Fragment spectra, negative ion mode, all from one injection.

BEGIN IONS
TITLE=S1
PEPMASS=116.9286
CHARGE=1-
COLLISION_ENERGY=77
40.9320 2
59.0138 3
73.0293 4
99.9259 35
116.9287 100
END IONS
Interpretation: Reads as inorganic or metal-containing ion. RT 9.2 min.

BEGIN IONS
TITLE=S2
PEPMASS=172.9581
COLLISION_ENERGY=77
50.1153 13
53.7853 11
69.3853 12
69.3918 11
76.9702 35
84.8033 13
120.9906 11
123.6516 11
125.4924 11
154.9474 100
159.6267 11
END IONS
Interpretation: Ion formula probably C2H5O5S2-. RT 9.9 min.
Peak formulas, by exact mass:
  76.9702 CHO2S- loss of CH4O3S
  154.9474 C2H3O4S2- loss of H2O

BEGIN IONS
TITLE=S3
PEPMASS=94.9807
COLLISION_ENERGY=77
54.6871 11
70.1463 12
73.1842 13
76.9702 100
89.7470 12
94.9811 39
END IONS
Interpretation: Ion formula probably CH3O3S-. Another ion of the same compound would help confirm this. RT 12.2 min.
Peak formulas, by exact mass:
  76.9702 CHO2S- loss of H2O
  94.9811 CH3O3S- (precursor)

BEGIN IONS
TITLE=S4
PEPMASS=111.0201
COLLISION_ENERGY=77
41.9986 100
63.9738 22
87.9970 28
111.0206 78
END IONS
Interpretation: The ion is C4H3N2O2-. A better scan would help confirm this. RT 9.9 min.
Peak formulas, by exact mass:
  41.9986 CNO- loss of C3H3NO
  111.0206 C4H3N2O2- (precursor)

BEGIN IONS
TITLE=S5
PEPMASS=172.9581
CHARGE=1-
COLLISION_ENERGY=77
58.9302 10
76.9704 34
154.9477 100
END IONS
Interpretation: Ion formula probably C2H5O5S2-. A better scan would help confirm this. RT 11.3 min.
Peak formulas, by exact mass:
  76.9704 CHO2S- loss of CH4O3S
  154.9477 C2H3O4S2- loss of H2O

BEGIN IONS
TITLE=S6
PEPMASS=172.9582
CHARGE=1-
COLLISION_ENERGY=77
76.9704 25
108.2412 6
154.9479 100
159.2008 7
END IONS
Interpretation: The ion is C2H5O5S2-. RT 12.0 min.
Peak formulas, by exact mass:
  76.9704 CHO2S- loss of CH4O3S
  154.9479 C2H3O4S2- loss of H2O

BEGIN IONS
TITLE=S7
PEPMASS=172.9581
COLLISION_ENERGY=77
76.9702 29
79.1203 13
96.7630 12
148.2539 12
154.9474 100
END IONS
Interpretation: Ion formula probably C2H5O5S2-. A better scan would help confirm this. The spectrum may be mixed. RT 9.4 min.
Peak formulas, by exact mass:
  76.9702 CHO2S- loss of CH4O3S
  154.9474 C2H3O4S2- loss of H2O

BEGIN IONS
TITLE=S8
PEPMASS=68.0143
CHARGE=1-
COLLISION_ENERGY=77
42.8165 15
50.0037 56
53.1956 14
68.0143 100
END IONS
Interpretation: Ion formula probably C3H2NO-. Another ion of the same compound would help confirm this. RT 11.3 min.
Peak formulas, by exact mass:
  50.0037 C3N- loss of H2O
  68.0143 C3H2NO- (precursor)

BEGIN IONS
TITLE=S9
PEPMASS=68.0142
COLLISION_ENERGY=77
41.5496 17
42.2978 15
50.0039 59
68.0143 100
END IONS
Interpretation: Ion C3H2NO-, likely [M-H]- of C3H3NO; structure open. A better scan would help confirm this. RT 10.2 min.
Peak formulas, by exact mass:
  50.0039 C3N- loss of H2O
  68.0143 C3H2NO- (precursor)

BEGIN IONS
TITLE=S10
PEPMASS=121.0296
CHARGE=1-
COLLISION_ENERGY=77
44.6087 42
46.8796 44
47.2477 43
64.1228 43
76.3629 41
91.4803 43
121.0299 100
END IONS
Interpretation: Ion formula probably C7H5O2-. A better scan would help confirm this. Some main peaks are unassigned, so the spectrum may be mixed. RT 9.7 min.

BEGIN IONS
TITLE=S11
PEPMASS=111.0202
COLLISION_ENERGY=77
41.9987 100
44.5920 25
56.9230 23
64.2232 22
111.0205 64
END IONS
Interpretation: Ion formula probably C4H3N2O2-. Another ion of the same compound would help confirm this. RT 11.3 min.
Peak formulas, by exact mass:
  41.9987 CNO- loss of C3H3NO
  111.0205 C4H3N2O2- (precursor)

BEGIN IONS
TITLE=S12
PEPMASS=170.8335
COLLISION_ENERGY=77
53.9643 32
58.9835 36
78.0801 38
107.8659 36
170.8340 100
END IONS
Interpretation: Reads as inorganic or metal-containing ion. RT 9.5 min.

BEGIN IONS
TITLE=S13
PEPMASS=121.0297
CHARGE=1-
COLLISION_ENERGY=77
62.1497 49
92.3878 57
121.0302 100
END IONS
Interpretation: Ion formula probably C7H5O2-. A better scan would help confirm this. The spectrum may be mixed. RT 10.0 min.

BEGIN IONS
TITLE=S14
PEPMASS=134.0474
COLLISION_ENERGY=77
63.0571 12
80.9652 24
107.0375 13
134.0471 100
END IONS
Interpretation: The ion is C5H4N5-. A better scan would help confirm this. RT 9.7 min.

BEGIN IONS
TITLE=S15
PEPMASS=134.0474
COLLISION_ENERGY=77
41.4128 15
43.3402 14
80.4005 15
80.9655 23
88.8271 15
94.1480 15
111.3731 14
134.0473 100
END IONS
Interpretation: The ion is C5H4N5-. A better scan would help confirm this. Some main peaks are unassigned, so the spectrum may be mixed. RT 12.1 min.

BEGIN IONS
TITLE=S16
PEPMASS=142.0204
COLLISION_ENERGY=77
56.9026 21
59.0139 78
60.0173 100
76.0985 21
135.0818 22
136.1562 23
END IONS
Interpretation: Unassigned. RT 10.7 min.

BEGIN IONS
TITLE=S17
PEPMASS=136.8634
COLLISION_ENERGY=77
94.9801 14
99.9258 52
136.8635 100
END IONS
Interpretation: Reads as inorganic or metal-containing ion. A better scan would help confirm this. The spectrum may be mixed. RT 11.3 min.

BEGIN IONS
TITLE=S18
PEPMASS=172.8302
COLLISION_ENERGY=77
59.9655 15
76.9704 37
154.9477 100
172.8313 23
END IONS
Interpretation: Reads as inorganic or metal-containing ion. The spectrum may be mixed. RT 9.7 min.

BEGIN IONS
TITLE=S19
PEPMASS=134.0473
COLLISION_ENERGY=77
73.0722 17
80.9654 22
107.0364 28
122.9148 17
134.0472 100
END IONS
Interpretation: Ion formula probably C5H4N5-. RT 10.0 min.

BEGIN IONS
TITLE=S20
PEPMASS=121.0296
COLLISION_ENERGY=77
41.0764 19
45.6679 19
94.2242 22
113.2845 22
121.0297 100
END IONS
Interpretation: The ion is C7H5O2-. Possibly formed in the source. The spectrum may be mixed. RT 10.6 min.

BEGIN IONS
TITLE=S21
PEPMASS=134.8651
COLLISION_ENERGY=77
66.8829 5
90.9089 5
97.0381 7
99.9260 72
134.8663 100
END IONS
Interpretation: Reads as inorganic or metal-containing ion. The spectrum may be mixed. RT 11.6 min.

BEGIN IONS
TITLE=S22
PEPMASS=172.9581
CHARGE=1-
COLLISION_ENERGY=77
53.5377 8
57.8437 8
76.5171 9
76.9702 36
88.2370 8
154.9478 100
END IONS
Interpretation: Ion formula probably C2H5O5S2-. A better scan would help confirm this. RT 10.6 min.
Peak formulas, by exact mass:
  76.9702 CHO2S- loss of CH4O3S
  154.9478 C2H3O4S2- loss of H2O

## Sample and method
Instrument: Thermo Orbitrap Exploris 240
This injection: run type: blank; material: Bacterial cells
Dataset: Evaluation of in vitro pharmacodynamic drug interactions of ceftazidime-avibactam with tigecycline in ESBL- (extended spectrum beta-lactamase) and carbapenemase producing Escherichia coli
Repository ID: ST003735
